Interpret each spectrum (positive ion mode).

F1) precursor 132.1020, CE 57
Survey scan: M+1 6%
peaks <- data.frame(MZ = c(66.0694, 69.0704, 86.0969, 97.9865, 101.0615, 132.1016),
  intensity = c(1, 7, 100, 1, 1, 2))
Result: Likely formula C6H13NO2 ([M+H]+, ion C6H14NO2+). Observed at 194 s.
Peaks: 132.1016 C6H14NO2+ (precursor); 86.0969 C5H12N+; 69.0704 C5H9+
Ranked candidates for C6H13NO2 [M+H]+: Leucine, CC(C)CC(N)C(=O)O (0.27); Norleucine, CCCCC(N)C(=O)O (0.06); not listed (0.67)

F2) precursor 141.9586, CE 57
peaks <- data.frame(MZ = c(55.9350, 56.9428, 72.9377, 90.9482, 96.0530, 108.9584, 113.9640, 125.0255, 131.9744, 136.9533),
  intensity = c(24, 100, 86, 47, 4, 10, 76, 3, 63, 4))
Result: Reads as inorganic or metal-containing ion. Observed at 194 s.

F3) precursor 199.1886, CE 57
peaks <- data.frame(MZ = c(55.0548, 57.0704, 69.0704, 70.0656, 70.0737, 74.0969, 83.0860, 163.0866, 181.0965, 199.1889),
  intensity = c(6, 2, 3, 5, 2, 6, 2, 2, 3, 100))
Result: [M+H]+ of C12H23NO, probably Azacyclotridecan-2-one, O=C1CCCCCCCCCCCN1. What was isolated is the M+1 isotope of that ion. Observed at 194 s.

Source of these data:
Mass spectrometer: Thermo Q Exactive HF hybrid Orbitrap
Sample: dose: 20 µM; run type: medium control; treatment: Venlafaxinehydrochloride; medium: Brain Heart Infusion; material: bacterial growth medium; sample source: bacterial growth media
Title: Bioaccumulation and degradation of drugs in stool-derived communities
